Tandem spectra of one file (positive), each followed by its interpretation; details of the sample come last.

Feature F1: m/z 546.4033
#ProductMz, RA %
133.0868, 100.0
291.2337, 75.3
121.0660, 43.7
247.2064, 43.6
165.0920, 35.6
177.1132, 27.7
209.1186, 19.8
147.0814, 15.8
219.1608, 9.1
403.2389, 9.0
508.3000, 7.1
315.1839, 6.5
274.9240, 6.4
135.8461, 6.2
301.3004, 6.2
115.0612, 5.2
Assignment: Fragments: 291.2337 C19H31O2+, 247.2064 C17H27O+, 209.1186 C12H17O3+, 165.0920 C10H13O2+, 147.0814 C10H11O+, 121.0660 C8H9O+. [M+NH4]+ of C29H52O8; a weak lead is CCCCCCCCCc1ccc(OCCOCCOCCOCCOCCOCCOCCO)cc1 or something close to it. Estimated probability 0.51. Eluted at 319 s.
Ranked candidates for C29H52O8 [M+NH4]+: CCCCCCCCCc1ccc(OCCOCCOCCOCCOCCOCCOCCO)cc1 (21%) | CCCCCCC(C)(C)c1ccc(OCCOCCOCCOCCOCCOCCOCCO)cc1 (17%) | none of these (62%)

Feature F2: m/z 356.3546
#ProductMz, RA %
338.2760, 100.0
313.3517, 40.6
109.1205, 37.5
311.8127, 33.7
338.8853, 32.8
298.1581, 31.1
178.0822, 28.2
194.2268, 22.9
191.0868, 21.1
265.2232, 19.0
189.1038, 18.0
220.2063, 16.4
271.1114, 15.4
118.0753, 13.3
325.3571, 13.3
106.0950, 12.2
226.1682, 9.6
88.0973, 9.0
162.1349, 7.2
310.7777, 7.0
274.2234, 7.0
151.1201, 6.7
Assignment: Best ion formula, uncertain: C22H46NO2+. Much of the strong signal is not assigned to this ion. Eluted at 325 s.

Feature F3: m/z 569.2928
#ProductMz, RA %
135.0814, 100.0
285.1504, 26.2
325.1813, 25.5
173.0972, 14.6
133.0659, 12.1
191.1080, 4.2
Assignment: Main product ions: 325.1813 C21H25O3+, 285.1504 C18H21O3+, 135.0814 C9H11O+. [M+H]+ of C36H40O6; a weak lead is CC(C)(c1ccc(O)cc1)c1ccc(OCC(O)COc2ccc(C(C)(C)c3ccc(OCC4CO4)cc3)cc2)cc1 or something close to it. Estimated probability 0.51. Eluted at 326 s.
Ranked candidates for C36H40O6 [M+H]+: CC1(C)c2ccc(cc2)OCC(O)COc2ccc(cc2)C(C)(C)c2ccc(cc2)OCC(O)COc2ccc1cc2 (30%) | CC(C)(c1ccc(O)cc1)c1ccc(OCC(O)COc2ccc(C(C)(C)c3ccc(OCC4CO4)cc3)cc2)cc1 (25%) | none of these (45%)

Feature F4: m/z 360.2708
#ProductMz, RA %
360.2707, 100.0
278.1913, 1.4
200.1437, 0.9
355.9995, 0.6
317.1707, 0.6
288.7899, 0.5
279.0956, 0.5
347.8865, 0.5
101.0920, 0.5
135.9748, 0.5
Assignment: Peaks explained: 278.1913 C20H24N+, 200.1437 C14H18N+. Best ion formula, uncertain: C26H34N+. Eluted at 329 s.

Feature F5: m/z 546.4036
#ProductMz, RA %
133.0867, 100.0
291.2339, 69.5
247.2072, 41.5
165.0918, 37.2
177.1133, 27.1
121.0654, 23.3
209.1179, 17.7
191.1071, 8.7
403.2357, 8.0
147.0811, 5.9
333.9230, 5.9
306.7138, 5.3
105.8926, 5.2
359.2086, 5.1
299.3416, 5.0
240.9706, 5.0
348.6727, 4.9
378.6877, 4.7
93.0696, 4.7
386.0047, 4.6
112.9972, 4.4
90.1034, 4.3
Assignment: Assigned ions: 291.2339 C19H31O2+, 247.2072 C17H27O+. [M+NH4]+ of C29H52O8; a weak lead is CCCCCCCCCc1ccc(OCCOCCOCCOCCOCCOCCOCCO)cc1 or something close to it. Estimated probability 0.51. Eluted at 330 s.
Ranked candidates for C29H52O8 [M+NH4]+: CCCCCCCCCc1ccc(OCCOCCOCCOCCOCCOCCOCCO)cc1 (21%) | CCCCCCC(C)(C)c1ccc(OCCOCCOCCOCCOCCOCCOCCO)cc1 (17%) | none of these (62%)

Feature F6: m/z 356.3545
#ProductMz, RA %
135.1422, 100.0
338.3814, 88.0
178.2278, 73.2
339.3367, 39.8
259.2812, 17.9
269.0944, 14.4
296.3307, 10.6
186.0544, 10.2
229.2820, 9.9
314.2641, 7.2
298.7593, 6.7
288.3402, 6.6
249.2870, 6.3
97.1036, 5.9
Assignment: Best ion formula, uncertain: C22H46NO2+. Much of the strong signal is not assigned to this ion. Eluted at 334 s.

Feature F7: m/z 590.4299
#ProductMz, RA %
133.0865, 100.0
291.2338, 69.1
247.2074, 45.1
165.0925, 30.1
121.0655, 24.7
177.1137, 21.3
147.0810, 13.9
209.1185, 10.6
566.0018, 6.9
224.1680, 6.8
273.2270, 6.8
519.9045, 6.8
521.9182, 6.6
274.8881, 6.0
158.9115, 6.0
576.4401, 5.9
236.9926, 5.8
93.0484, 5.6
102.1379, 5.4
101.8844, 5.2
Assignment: Main product ions: 291.2338 C19H31O2+, 247.2074 C17H27O+. [M+NH4]+ of C31H56O9; a weak lead is CCCCCCCCCc1ccc(OCCOCCOCCOCCOCCOCCOCCOCCO)cc1 or something close to it. Estimated probability 0.52. Eluted at 334 s.
Ranked candidates for C31H56O9 [M+NH4]+: CCCCCCCCCc1ccc(OCCOCCOCCOCCOCCOCCOCCOCCO)cc1 (29%) | CCC(C)CCC(CC)c1ccc(OCCOCCOCCOCCOCCOCCOCCOCCO)cc1 (4%) | CCCCCCC(C)(C)c1ccc(OCCOCCOCCOCCOCCOCCOCCOCCO)cc1 (4%) | CCCCC(CCCC)c1ccc(OCCOCCOCCOCCOCCOCCOCCOCCO)cc1 (3%) | none of these (60%)

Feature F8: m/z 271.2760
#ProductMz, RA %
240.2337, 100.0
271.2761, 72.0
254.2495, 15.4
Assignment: Precursor loses NH3 to 254.2495, CH5N to 240.2337. [M+H]+ of C16H34N2O; a weak lead is N-[3-(methylamino)propyl]dodecanamide, CCCCCCCCCCCC(=O)NCCCNC or something close to it. Estimated probability 0.67. Eluted at 342 s.
Ranked candidates for C16H34N2O [M+H]+: N-[3-(methylamino)propyl]dodecanamide, CCCCCCCCCCCC(=O)NCCCNC (67%) | none of these (33%)

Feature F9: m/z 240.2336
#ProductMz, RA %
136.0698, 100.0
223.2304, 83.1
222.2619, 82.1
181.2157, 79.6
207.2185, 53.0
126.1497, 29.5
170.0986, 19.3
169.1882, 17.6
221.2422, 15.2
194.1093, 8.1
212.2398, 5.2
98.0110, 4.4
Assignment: Best ion formula, uncertain: C15H30NO+. A better scan would help confirm this. Much of the strong signal is not assigned to this ion. Eluted at 343 s.

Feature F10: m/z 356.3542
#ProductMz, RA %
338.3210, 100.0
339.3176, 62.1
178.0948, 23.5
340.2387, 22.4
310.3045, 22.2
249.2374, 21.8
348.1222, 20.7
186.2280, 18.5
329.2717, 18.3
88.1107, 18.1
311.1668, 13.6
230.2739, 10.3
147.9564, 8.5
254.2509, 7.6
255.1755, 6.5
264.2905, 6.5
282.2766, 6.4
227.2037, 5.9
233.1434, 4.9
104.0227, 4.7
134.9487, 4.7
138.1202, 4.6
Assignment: The ion is C22H46NO2+. Much of the strong signal is not assigned to this ion. Eluted at 345 s.

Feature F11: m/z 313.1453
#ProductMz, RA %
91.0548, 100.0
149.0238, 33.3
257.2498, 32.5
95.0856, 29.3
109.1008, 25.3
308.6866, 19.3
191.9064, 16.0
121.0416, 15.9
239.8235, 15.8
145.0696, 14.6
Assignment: [M+H]+ of C19H20O4; a weak lead is Benzyl butyl phthalate, CCCCOC(=O)c1ccccc1C(=O)OCc1ccccc1 or something close to it. A better scan would help confirm this. Estimated probability 0.56. Eluted at 348 s.
Ranked candidates for C19H20O4 [M+H]+: Benzyl butyl phthalate, CCCCOC(=O)c1ccccc1C(=O)OCc1ccccc1 (31%) | none of these (69%)

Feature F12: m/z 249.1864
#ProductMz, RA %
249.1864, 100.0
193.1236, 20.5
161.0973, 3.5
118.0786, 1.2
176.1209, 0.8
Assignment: Precursor loses C4H8 to 193.1236. Fragments: 193.1236 C12H17O2+, 161.0973 C11H13O+. C16H25O2+; most likely C16H24O2 as [M+H]+. No structure assigned. Estimated probability 0.89. Eluted at 351 s.

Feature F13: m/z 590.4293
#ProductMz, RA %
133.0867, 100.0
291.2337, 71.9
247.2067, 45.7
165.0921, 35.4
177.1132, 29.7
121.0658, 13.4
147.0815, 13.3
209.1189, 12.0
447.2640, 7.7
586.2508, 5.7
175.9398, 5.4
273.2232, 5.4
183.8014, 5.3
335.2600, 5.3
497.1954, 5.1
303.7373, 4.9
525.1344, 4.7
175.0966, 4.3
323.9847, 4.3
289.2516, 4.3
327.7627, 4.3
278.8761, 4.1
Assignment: Fragments: 291.2337 C19H31O2+, 247.2067 C17H27O+, 165.0921 C10H13O2+, 121.0658 C8H9O+. [M+NH4]+ of C31H56O9; a weak lead is CCCCCCCCCc1ccc(OCCOCCOCCOCCOCCOCCOCCOCCO)cc1 or something close to it. Estimated probability 0.52. Eluted at 358 s.
Ranked candidates for C31H56O9 [M+NH4]+: CCCCCCCCCc1ccc(OCCOCCOCCOCCOCCOCCOCCOCCO)cc1 (29%) | CCC(C)CCC(CC)c1ccc(OCCOCCOCCOCCOCCOCCOCCOCCO)cc1 (4%) | CCCCCCC(C)(C)c1ccc(OCCOCCOCCOCCOCCOCCOCCOCCO)cc1 (4%) | CCCCC(CCCC)c1ccc(OCCOCCOCCOCCOCCOCCOCCOCCO)cc1 (3%) | none of these (60%)

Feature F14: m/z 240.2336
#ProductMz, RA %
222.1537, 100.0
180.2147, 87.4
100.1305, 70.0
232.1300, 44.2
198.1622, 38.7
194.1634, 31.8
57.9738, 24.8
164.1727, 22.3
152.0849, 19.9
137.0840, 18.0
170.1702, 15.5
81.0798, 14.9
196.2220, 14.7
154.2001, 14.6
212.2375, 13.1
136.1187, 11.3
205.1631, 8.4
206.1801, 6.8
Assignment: Precursor loses CO to 212.2375. Best ion formula, uncertain: C15H30NO+. A better scan would help confirm this. Much of the strong signal is not assigned to this ion. Eluted at 364 s.

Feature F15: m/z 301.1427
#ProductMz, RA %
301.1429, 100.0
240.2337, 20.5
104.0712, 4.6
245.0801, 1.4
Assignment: Best ion formula, uncertain: C16H22NaO4+. Eluted at 375 s.

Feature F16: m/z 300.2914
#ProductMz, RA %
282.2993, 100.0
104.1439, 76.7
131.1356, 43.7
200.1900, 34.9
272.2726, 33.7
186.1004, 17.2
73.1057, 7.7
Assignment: The ion is C18H38NO2+. Much of the strong signal is not assigned to this ion. Eluted at 376 s.

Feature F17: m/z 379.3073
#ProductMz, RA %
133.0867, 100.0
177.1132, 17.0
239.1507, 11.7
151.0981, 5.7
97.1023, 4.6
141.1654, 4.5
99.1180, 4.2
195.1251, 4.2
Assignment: Main product ions: 239.1507 C10H23O6+, 177.1132 C8H17O4+, 133.0867 C6H13O3+. [M+H]+ of C20H42O6; a weak lead is 2-[2-[2-[2-(2-decoxyethoxy)ethoxy]ethoxy]ethoxy]ethanol, CCCCCCCCCCOCCOCCOCCOCCOCCO or something close to it. Estimated probability 0.58. Eluted at 381 s.
Ranked candidates for C20H42O6 [M+H]+: 2-[2-[2-[2-(2-decoxyethoxy)ethoxy]ethoxy]ethoxy]ethanol, CCCCCCCCCCOCCOCCOCCOCCOCCO (58%) | CCCCCCC(C)CCOCCOCCOCCOCCOCCO (3%) | CCCCCC(C)CCCOCCOCCOCCOCCOCCO (3%) | none of these (36%)

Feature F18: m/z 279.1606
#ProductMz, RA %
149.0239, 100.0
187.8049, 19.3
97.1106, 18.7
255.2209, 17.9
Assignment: C16H23O4+; most likely C16H22O4 as [M+H]+. No structure assigned. Likely class: Benzene and substituted derivatives. Estimated probability 0.81. Eluted at 382 s.
Ranked candidates for C16H22O4 [M+H]+: Diisobutyl phthalate, CC(C)COC(=O)c1ccccc1C(=O)OCC(C)C (30%) | Dibutyl phthalate, CCCCOC(=O)c1ccccc1C(=O)OCCCC (7%) | Octyl hydrogen phthalate, CCCCCCCCOC(=O)c1ccccc1C(=O)O (6%) | MEHP, CCCCC(CC)COC(=O)c1ccccc1C(=O)O (5%) | 2-Methyl butyl propyl phthalate, CCCOC(=O)c1ccccc1C(=O)OCC(C)CC (3%) | none of these (49%)

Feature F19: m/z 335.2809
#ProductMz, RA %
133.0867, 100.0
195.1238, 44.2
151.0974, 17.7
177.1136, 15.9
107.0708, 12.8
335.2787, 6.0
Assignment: Peaks explained: 195.1238 C8H19O5+, 151.0974 C6H15O4+, 107.0708 C4H11O3+. [M+H]+ of C18H38O5; a weak lead is 2-[2-[2-(2-decoxyethoxy)ethoxy]ethoxy]ethanol, CCCCCCCCCCOCCOCCOCCOCCO or something close to it. Estimated probability 0.63. Eluted at 388 s.
Ranked candidates for C18H38O5 [M+H]+: 2-[2-[2-(2-decoxyethoxy)ethoxy]ethoxy]ethanol, CCCCCCCCCCOCCOCCOCCOCCO (63%) | 2-[2-[2-[2-(8-methylnonoxy)ethoxy]ethoxy]ethoxy]ethanol, CC(C)CCCCCCCOCCOCCOCCOCCO (5%) | none of these (32%)

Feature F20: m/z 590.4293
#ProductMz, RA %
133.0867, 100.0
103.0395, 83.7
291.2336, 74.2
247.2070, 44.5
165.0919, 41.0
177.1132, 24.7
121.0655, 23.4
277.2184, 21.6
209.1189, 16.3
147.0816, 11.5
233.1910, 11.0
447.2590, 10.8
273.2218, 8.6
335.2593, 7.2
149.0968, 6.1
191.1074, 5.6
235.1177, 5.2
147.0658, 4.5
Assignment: Peaks explained: 291.2336 C19H31O2+, 247.2070 C17H27O+, 103.0395 C4H7O3+. [M+NH4]+ of C31H56O9; a weak lead is CCCCCCCCCc1ccc(OCCOCCOCCOCCOCCOCCOCCOCCO)cc1 or something close to it. Estimated probability 0.52. Eluted at 389 s.
Ranked candidates for C31H56O9 [M+NH4]+: CCCCCCCCCc1ccc(OCCOCCOCCOCCOCCOCCOCCOCCO)cc1 (22%) | CCCCCCC(C)(C)c1ccc(OCCOCCOCCOCCOCCOCCOCCOCCO)cc1 (11%) | none of these (67%)

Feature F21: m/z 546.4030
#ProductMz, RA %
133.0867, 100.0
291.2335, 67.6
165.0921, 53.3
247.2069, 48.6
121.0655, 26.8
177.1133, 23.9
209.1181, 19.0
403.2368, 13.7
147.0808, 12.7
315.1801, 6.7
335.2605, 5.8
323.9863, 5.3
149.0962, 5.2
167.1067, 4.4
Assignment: Peaks explained: 291.2335 C19H31O2+, 165.0921 C10H13O2+. [M+NH4]+ of C29H52O8; a weak lead is CCCCCCCCCc1ccc(OCCOCCOCCOCCOCCOCCOCCO)cc1 or something close to it. Estimated probability 0.51. Eluted at 389 s.
Ranked candidates for C29H52O8 [M+NH4]+: CCCCCCCCCc1ccc(OCCOCCOCCOCCOCCOCCOCCO)cc1 (21%) | CCCCCCC(C)(C)c1ccc(OCCOCCOCCOCCOCCOCCOCCO)cc1 (17%) | none of these (62%)

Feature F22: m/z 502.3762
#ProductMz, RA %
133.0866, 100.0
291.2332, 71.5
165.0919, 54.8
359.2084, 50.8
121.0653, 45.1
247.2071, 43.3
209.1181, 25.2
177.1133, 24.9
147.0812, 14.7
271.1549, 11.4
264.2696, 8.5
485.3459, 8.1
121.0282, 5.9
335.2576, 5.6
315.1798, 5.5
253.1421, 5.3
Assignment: Fragment formulas: 359.2084 C18H31O7+, 247.2071 C17H27O+, 209.1181 C12H17O3+, 165.0919 C10H13O2+, 147.0812 C10H11O+, 121.0653 C8H9O+. [M+NH4]+ of C27H48O7; a weak lead is CCCCCCCCCc1ccc(OCCOCCOCCOCCOCCOCCO)cc1 or something close to it. Likely class: Benzene and substituted derivatives. Estimated probability 0.52. Eluted at 394 s.
Ranked candidates for C27H48O7 [M+NH4]+: CCCCCCCCCc1ccc(OCCOCCOCCOCCOCCOCCO)cc1 (37%) | CCCCCCC(C)(C)c1ccc(OCCOCCOCCOCCOCCOCCO)cc1 (29%) | CCC(C)CCC(CC)c1ccc(OCCOCCOCCOCCOCCOCCO)cc1 (4%) | none of these (30%)

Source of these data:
Organism: Homo sapiens
Instrument: LTQ Orbitrap Velos
Preparation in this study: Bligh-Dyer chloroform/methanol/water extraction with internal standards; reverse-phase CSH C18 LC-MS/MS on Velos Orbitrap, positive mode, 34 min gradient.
Time: 48 h
Material: cells
Treatment: viral protein NSP2 plasmid
Strain: HEK293T
Data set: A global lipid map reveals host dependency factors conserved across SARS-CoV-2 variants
